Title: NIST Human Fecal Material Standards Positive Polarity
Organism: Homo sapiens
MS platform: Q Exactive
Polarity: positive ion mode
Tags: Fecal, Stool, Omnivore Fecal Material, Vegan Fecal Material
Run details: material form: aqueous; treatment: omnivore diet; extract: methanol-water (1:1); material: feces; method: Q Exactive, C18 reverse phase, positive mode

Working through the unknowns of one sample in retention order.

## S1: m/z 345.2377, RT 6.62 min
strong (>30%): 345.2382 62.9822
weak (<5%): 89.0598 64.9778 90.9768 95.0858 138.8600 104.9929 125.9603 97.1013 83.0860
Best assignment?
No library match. No formula scored well. Fragments with one fitting formula: 95.0858 C7H11+, 89.0598 C4H9O2+.

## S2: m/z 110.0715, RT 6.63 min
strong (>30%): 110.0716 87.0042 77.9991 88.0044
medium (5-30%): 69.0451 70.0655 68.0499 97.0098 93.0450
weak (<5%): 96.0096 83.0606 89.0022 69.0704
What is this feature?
Composition C5H8N3+; not identified further. A better scan would help confirm this. Some main peaks are unassigned, so the spectrum may be mixed.

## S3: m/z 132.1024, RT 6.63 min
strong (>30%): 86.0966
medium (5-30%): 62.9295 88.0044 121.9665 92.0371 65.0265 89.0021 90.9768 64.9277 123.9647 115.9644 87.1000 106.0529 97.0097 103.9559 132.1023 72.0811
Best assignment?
[M+H]+ of C6H13NO2; a weak lead is Leucine, CC(C)CC(N)C(=O)O or something close to it.

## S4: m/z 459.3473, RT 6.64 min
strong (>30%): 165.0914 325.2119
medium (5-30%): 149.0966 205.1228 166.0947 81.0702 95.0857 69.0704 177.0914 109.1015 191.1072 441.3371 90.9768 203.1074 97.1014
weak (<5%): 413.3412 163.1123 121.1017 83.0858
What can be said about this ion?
Ion C29H47O4+, likely [M+H]+ of C29H46O4; structure open. Class: Prenol lipids.
Chance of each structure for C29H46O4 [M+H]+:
  14% CC(=CCCC(C)CCCC(C)CCCC1(C)CCc2c(C)c(O)c(C)c(C)c2O1)C(=O)O (in silico)
  10% Cc1c(C)c2c(c(C=O)c1O)CCC(C)(C(=O)CCC(C)CCCC(C)CCCC(C)C)O2
  76% not listed
Assigned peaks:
  441.3371 C29H45O3+ (loss of H2O)
  413.3412 C28H45O2+ (loss of CH2O2)
  205.1228 C13H17O2+
  203.1074 C13H15O2+
  191.1072 C12H15O2+
  177.0914 C11H13O2+
  165.0914 C10H13O2+
  163.1123 C11H15O+
  149.0966 C10H13O+
  121.1017 C9H13+
  109.1015 C8H13+
  97.1014 C7H13+
  95.0857 C7H11+
  83.0858 C6H11+
  81.0702 C6H9+
  69.0704 C5H9+

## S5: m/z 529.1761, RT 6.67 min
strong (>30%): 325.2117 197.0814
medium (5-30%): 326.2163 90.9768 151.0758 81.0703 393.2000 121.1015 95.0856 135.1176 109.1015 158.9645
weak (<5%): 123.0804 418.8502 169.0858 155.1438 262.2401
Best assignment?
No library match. No formula scored well. Fragments with one fitting formula: 135.1176 C10H15+, 121.1015 C9H13+, 109.1015 C8H13+, 95.0856 C7H11+, 81.0703 C6H9+.

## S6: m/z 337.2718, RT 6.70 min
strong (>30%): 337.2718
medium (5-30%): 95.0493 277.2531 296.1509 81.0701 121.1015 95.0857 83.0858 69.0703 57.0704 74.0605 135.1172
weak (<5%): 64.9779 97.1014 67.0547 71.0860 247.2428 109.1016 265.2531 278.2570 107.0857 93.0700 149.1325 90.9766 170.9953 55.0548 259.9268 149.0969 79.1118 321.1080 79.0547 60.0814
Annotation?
Ion formula probably C19H38NaO3+.
Assigned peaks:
  337.2718 C19H38NaO3+ precursor
  277.2531 C19H33O+ (loss of H5NaO2)
  265.2531 C18H33O+ (loss of CH5NaO2)
  247.2428 C18H31+ (loss of CH7NaO3)
  149.1325 C11H17+
  135.1172 C10H15+
  121.1015 C9H13+
  109.1016 C8H13+
  107.0857 C8H11+
  97.1014 C7H13+
  95.0857 C7H11+
  95.0493 C6H7O+
  93.0700 C7H9+
  83.0858 C6H11+
  81.0701 C6H9+
  79.0547 C6H7+
  71.0860 C5H11+
  69.0703 C5H9+
  67.0547 C5H7+
  57.0704 C4H9+
  55.0548 C4H7+

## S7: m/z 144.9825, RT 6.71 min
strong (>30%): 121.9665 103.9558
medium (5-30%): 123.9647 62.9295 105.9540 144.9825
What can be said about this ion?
Reads as inorganic or metal-containing ion.

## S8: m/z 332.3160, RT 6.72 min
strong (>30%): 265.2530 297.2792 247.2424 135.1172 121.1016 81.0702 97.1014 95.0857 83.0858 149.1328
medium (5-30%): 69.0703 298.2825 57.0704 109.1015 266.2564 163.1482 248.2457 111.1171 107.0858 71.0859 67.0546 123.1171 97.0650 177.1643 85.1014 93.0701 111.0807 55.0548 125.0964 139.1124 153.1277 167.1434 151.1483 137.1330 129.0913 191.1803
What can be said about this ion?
[M+NH4]+ of C19H38O3; a weak lead is methyl 11-hydroxyoctadecanoate, CCCCCCCC(O)CCCCCCCCCC(=O)OC or something close to it. Class: Fatty Acyls.
Chance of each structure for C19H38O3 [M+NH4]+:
  14% Methyl 12-hydroxyoctadecanoate, CCCCCCC(O)CCCCCCCCCCC(=O)OC
  10% methyl 10-hydroxyoctadecanoate, CCCCCCCCC(O)CCCCCCCCC(=O)OC
  8% methyl (9R)-9-hydroxyoctadecanoate, CCCCCCCCCC(O)CCCCCCCC(=O)OC
  7% methyl 11-hydroxyoctadecanoate, CCCCCCCC(O)CCCCCCCCCC(=O)OC
  3% methyl 13-hydroxyoctadecanoate, CCCCCC(O)CCCCCCCCCCCC(=O)OC
  58% not listed
Assigned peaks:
  297.2792 C19H37O2+ (loss of H2O + NH3)
  265.2530 C18H33O+ (loss of CH9NO2)
  247.2424 C18H31+ (loss of CH11NO3)
  177.1643 C13H21+
  167.1434 C11H19O+
  163.1482 C12H19+
  153.1277 C10H17O+
  151.1483 C11H19+
  149.1328 C11H17+
  139.1124 C9H15O+
  137.1330 C10H17+
  135.1172 C10H15+
  129.0913 C7H13O2+
  125.0964 C8H13O+
  123.1171 C9H15+
  121.1016 C9H13+
  111.1171 C8H15+
  111.0807 C7H11O+
  109.1015 C8H13+
  107.0858 C8H11+
  97.1014 C7H13+
  97.0650 C6H9O+
  95.0857 C7H11+
  93.0701 C7H9+
  85.1014 C6H13+
  83.0858 C6H11+
  81.0702 C6H9+
  71.0859 C5H11+
  69.0703 C5H9+
  67.0546 C5H7+
  57.0704 C4H9+
  55.0548 C4H7+

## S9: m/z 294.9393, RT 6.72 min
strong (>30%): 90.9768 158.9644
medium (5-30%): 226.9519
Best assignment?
Reads as inorganic or metal-containing ion.

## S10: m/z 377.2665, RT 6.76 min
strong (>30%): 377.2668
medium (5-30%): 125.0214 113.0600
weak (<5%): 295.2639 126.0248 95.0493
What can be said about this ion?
[M+Na]+ of C21H38O4; a weak lead is Persenone B, CCCCCCCCCCCCCC=CC(=O)CC(O)COC(C)=O or something close to it.
Chance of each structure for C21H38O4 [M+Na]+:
  55% Persenone B, CCCCCCCCCCCCCC=CC(=O)CC(O)COC(C)=O
  45% not listed
Assigned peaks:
  377.2668 C21H38NaO4+ precursor
  295.2639 C19H35O2+ (loss of C2H3NaO2)
  125.0214 C4H6NaO3+
  113.0600 C6H9O2+
  95.0493 C6H7O+

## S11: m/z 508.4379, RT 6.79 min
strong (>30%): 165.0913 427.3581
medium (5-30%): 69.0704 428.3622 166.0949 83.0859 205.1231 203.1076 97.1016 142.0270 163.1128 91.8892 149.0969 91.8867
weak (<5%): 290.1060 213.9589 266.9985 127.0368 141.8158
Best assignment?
Ion C31H58NO4+, likely [M+NH4]+ of C31H54O4; structure open. Class: Prenol lipids.
Assigned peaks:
  427.3581 C29H47O2+ (loss of C2H11NO2)
  205.1231 C13H17O2+
  203.1076 C13H15O2+
  165.0913 C10H13O2+
  163.1128 C11H15O+
  149.0969 C10H13O+
  97.1016 C7H13+
  83.0859 C6H11+
  69.0704 C5H9+

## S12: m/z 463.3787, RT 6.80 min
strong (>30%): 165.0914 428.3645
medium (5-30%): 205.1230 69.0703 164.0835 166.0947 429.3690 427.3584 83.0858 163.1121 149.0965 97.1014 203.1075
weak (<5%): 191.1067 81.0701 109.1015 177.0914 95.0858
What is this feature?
[M+H]+ of C29H50O4; a weak lead is Cc1c(C)c2c(c(C)c1O)CCC(C)(CCCC(C)CCCC(C)(O)CCCC(C)(C)O)O2 or something close to it. Class: Prenol lipids.
Chance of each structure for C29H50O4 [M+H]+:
  14% Cc1c(C)c2c(c(C)c1O)CCC(C)(CCCC(C)CCCC(C)(O)CCCC(C)(C)O)O2
  5% Cc1c(C)c2c(c(C)c1O)CCC(C)(CCCC(C)CC(O)CC(C)CCCC(C)(C)O)O2
  81% not listed
Assigned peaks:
  428.3645 C29H48O2+•
  427.3584 C29H47O2+ (loss of 2 H2O)
  205.1230 C13H17O2+
  203.1075 C13H15O2+
  191.1067 C12H15O2+
  177.0914 C11H13O2+
  165.0914 C10H13O2+
  164.0835 C10H12O2+•
  163.1121 C11H15O+
  149.0965 C10H13O+
  109.1015 C8H13+
  97.1014 C7H13+
  95.0858 C7H11+
  83.0858 C6H11+
  81.0701 C6H9+
  69.0703 C5H9+

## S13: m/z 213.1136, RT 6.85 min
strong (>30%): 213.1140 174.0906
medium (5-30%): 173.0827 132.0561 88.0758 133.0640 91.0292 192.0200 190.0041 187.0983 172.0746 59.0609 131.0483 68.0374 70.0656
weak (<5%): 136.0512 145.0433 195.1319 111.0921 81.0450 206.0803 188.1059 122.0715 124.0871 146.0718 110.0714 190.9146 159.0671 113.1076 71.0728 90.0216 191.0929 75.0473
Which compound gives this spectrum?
Ion formula probably C12H13N4+.
Assigned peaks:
  213.1140 C12H13N4+ precursor
  187.0983 C10H11N4+ (loss of C2H2)
  174.0906 C9H10N4+•
  173.0827 C9H9N4+ (loss of C3H4)
  172.0746 C9H8N4+•
  159.0671 C8H7N4+ (loss of C4H6)
  146.0718 C8H8N3+ (loss of C4H5N)
  133.0640 C7H7N3+•
  132.0561 C7H6N3+ (loss of C5H7N)
  131.0483 C7H5N3+•
  124.0871 C6H10N3+ (loss of C6H3N)
  122.0715 C6H8N3+ (loss of C6H5N)
  110.0714 C5H8N3+
  91.0292 C5H3N2+
  81.0450 C4H5N2+
  70.0656 C4H8N+
  59.0609 C2H7N2+

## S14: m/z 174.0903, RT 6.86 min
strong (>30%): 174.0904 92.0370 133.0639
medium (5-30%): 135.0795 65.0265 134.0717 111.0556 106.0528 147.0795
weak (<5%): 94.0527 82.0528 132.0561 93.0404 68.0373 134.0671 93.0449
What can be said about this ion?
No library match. No formula scored well. Neutral losses: HCN to 147.0795. Fragments with one fitting formula: 134.0717 C7H8N3+, 132.0561 C7H6N3+.

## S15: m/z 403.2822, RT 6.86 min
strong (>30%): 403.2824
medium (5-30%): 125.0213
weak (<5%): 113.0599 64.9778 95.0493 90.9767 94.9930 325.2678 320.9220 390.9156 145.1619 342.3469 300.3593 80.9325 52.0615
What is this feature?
Ion formula probably C23H40NaO4+. This ion alone may not settle the call.
Assigned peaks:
  403.2824 C23H40NaO4+ precursor
  125.0213 C4H6NaO3+
  113.0599 C6H9O2+
  95.0493 C6H7O+

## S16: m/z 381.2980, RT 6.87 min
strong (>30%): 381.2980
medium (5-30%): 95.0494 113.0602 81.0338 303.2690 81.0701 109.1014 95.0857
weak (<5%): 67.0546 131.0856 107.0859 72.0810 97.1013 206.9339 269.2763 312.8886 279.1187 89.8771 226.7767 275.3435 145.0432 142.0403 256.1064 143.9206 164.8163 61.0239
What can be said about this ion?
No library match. No formula scored well. Fragments with one fitting formula: 131.0856 C10H11+, 113.0602 C6H9O2+, 109.1014 C8H13+, 107.0859 C8H11+, 97.1013 C7H13+, 95.0857 C7H11+, 95.0494 C6H7O+, 81.0701 C6H9+, 81.0338 C5H5O+, 72.0810 C4H10N+, 67.0546 C5H7+.
